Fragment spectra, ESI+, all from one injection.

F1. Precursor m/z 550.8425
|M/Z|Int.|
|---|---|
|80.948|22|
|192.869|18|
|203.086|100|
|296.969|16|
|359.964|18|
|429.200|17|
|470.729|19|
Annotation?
Likely inorganic or metal-containing ion. Estimated probability 0.65. RT 1536 s. Energy setting: 21.

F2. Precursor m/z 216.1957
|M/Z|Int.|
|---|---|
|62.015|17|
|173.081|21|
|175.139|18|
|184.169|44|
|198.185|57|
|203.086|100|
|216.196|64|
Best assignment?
C12H26NO2+; most likely C12H25NO2 as [M+H]+. No structure assigned. RT 1537 s. Energy setting: 21.

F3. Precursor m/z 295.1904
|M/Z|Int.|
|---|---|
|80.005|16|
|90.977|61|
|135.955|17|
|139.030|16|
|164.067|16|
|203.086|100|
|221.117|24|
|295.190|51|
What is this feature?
Best ion formula, uncertain: C17H27O4+. Another ion of the same compound would help confirm this. Some main peaks are unassigned, so the spectrum may be mixed. The spectrum may be mixed. RT 1537 s. Energy setting: 21.

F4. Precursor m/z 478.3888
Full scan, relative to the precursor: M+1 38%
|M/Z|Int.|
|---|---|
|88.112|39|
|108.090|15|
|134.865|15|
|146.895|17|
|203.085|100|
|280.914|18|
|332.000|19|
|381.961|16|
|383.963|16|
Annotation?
Best ion formula, uncertain: C29H52NO4+. RT 1538 s. Energy setting: 21.

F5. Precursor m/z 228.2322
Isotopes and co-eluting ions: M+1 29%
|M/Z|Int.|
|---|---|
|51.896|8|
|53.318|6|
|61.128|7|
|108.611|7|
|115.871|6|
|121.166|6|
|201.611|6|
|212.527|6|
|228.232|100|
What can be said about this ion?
Best ion formula, uncertain: C14H30NO+. This scan alone may not settle the call. RT 1539 s. Energy setting: 21.

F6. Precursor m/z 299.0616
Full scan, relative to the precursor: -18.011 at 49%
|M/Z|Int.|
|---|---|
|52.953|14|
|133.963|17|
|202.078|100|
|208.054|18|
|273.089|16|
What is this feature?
Best ion formula, uncertain: C20H12OP+. May be an in-source fragment. RT 1540 s. Energy setting: 21.

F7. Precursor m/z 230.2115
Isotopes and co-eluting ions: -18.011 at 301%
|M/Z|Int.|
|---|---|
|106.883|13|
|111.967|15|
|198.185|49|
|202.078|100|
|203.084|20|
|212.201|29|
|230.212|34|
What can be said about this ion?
Best ion formula, uncertain: C13H28NO2+. RT 1541 s. Energy setting: 21.

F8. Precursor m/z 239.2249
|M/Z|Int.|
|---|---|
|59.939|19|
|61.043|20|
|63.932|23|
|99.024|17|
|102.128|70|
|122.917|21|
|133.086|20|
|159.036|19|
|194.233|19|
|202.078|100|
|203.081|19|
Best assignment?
Unassigned. The spectrum may be mixed. RT 1541 s. Energy setting: 21.

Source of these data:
Sample origin: Homo sapiens; human cytomegalovirus
Acquired on: Thermo Orbitrap Exploris 240
Method: positive mode, reversed phase C18
Dose: 100 ug/mL
Strain: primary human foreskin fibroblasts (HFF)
Time: 72 hours post infection
Material: cultured primary fibroblast cells
Treatment: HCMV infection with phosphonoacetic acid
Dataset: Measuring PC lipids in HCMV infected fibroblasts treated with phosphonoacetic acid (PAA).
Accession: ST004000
